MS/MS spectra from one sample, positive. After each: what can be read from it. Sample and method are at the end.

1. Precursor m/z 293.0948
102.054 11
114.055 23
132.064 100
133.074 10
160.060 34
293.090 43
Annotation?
Composition C10H17N2O8+; not identified further. A better scan would help confirm this. Retention 293 s.

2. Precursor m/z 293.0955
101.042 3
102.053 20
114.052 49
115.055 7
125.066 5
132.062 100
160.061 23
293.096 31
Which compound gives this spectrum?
Ion formula probably C10H17N2O8+. A better scan would help confirm this. Retention 296 s.

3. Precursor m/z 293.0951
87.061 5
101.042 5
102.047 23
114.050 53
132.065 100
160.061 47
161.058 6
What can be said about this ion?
[M+H]+ of C10H16N2O8; best candidate, uncertain: EDTA, O=C(O)CN(CCN(CC(=O)O)CC(=O)O)CC(=O)O. Class: Carboxylic acids and derivatives. A better scan would help confirm this. Retention 298 s.
Assigned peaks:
  160.061 C9H8N2O+•
  132.065 C5H10NO3+
Chance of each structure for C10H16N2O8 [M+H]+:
  0.50 EDTA, O=C(O)CN(CCN(CC(=O)O)CC(=O)O)CC(=O)O
  0.05 O=C(O)CN(C=C(O)O)CCN(CC(=O)O)CC(=O)O
  0.04 O=COCN(CCN(CC(=O)O)CC(=O)O)CC(=O)O
  0.41 other

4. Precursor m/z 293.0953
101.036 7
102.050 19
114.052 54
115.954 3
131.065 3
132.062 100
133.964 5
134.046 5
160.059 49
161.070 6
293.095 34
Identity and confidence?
Composition C10H17N2O8+; not identified further. A better scan would help confirm this. Retention 300 s.

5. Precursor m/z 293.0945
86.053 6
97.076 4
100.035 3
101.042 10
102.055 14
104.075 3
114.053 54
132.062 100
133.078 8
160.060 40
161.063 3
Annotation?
Composition C10H17N2O8+; not identified further. A better scan would help confirm this. Retention 301 s.

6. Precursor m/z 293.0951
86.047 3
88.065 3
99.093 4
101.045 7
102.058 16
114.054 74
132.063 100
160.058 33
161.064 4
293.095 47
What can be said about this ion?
Composition C10H17N2O8+; not identified further. A better scan would help confirm this. Retention 302 s.

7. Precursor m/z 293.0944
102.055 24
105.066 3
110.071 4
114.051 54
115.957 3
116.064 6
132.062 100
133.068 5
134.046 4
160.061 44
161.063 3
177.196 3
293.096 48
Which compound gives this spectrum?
Composition C10H17N2O8+; not identified further. A better scan would help confirm this. Retention 303 s.

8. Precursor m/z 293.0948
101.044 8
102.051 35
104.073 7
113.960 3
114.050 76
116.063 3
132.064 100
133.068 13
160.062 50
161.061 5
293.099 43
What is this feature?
Likely EDTA, O=C(O)CN(CCN(CC(=O)O)CC(=O)O)CC(=O)O (C10H16N2O8, [M+H]+). Class: Carboxylic acids and derivatives. A better scan would help confirm this. Retention 304 s.
Assigned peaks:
  293.099 C10H17N2O8+ precursor
  160.062 C9H8N2O+•
  132.064 C5H10NO3+
Chance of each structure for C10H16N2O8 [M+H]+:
  0.71 EDTA, O=C(O)CN(CCN(CC(=O)O)CC(=O)O)CC(=O)O
  0.05 O=CC(O)N(CCN(CC(=O)O)CC(=O)O)CC(=O)O
  0.24 other

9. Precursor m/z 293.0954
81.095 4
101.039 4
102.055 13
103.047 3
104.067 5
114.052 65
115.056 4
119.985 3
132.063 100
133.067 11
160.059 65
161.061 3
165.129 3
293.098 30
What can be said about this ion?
Composition C10H17N2O8+; not identified further. A better scan would help confirm this. Retention 306 s.

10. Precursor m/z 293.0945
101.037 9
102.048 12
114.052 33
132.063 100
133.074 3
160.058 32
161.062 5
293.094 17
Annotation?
Ion formula probably C10H17N2O8+. A better scan would help confirm this. Retention 310 s.

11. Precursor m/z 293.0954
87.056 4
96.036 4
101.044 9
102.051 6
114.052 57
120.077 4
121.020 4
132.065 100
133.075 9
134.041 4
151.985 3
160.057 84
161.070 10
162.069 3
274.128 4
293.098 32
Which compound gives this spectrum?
Composition C10H17N2O8+; not identified further. A better scan would help confirm this. Retention 313 s.

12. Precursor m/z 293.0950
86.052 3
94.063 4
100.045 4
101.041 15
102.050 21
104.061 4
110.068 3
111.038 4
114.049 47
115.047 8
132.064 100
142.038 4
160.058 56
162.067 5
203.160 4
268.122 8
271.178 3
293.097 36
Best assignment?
Ion formula probably C10H17N2O8+. A better scan would help confirm this. Retention 319 s.

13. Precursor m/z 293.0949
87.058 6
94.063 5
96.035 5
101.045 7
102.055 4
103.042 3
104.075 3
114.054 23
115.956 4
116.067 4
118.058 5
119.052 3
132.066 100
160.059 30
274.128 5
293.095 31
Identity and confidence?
Ion formula probably C10H17N2O8+. A better scan would help confirm this. Retention 322 s.

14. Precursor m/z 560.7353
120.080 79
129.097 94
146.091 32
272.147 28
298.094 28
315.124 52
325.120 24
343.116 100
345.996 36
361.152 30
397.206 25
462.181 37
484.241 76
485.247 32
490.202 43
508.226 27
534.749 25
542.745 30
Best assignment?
Low-mass fragments fit 146.091 C5H12N3O2+, 120.080 C8H10N+. Often a marker: 120.080 (phenylalanine immonium); isomers are possible. Formula: undetermined. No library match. Retention 323 s.

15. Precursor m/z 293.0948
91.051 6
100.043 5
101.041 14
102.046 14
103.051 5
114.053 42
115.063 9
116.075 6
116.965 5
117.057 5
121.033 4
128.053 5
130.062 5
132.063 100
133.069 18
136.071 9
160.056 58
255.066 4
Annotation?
Ion formula probably C10H17N2O8+. A better scan would help confirm this. Retention 326 s.

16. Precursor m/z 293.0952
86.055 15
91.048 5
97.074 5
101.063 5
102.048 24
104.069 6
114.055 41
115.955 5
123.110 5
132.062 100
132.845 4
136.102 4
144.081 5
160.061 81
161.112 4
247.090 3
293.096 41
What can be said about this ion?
Ion formula probably C10H17N2O8+. A better scan would help confirm this. Retention 329 s.

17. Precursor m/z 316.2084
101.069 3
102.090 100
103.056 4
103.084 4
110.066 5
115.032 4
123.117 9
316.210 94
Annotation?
Ion formula probably C16H30NO5+. The call may need more than this one scan. Retention 336 s.
Assigned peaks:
  316.210 C16H30NO5+ precursor
  102.090 C5H12NO+

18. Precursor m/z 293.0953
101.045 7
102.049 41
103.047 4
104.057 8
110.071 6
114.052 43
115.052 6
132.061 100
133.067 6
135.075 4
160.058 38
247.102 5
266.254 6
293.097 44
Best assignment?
Ion formula probably C10H17N2O8+. A better scan would help confirm this. Much of the strong signal is not assigned to this ion. Retention 360 s.

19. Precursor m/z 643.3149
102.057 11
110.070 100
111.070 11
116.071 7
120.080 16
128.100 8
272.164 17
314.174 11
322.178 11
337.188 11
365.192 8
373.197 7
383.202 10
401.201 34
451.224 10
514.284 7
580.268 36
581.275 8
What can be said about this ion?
Low-mass fragments fit 120.080 C8H10N+, 116.071 C5H10NO2+, 110.070 C5H8N3+. Often a marker: 120.080 (phenylalanine immonium), 110.070 (histidine immonium); isomers are possible. Formula: undetermined. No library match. Retention 375 s.

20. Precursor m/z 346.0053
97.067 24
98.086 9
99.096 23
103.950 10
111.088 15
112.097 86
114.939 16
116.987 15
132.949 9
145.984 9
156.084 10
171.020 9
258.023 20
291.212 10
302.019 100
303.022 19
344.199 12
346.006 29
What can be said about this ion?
Formula: undetermined. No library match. Retention 376 s.

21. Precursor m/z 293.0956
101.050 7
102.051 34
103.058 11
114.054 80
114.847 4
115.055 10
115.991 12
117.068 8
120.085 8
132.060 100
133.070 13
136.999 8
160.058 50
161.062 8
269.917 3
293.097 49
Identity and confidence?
Composition C10H17N2O8+; not identified further. A better scan would help confirm this. Retention 393 s.

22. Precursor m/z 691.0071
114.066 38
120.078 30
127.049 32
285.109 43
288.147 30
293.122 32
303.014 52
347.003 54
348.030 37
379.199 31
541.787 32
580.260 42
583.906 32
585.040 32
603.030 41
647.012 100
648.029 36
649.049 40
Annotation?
Low-mass fragments fit 127.049 C5H7N2O2+. Formula: undetermined. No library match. Retention 403 s.

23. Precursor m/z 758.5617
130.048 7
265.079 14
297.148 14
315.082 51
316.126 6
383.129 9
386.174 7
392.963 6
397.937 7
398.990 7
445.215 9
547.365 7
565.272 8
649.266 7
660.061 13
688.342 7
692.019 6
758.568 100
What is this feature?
Ion formula probably C42H81NO8P+. A better scan would help confirm this. Retention 432 s.

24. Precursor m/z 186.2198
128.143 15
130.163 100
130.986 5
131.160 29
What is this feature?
Composition C12H28N+; not identified further. Much of the strong signal is not assigned to this ion. Retention 446 s.

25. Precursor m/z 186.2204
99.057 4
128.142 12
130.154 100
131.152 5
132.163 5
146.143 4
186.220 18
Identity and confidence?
Composition C12H28N+; not identified further. A better scan would help confirm this. Much of the strong signal is not assigned to this ion. Retention 452 s.

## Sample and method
Organism or sample type: Homo sapiens
Mass spectrometer: micrOTOF-Q II
Dataset: Study on the metabolomics and lipidomics approach of cells infected by SARS-CoV-2 virus
Tags: mass spectrometry, metabolomics, lipidomics, SARS-CoV-2
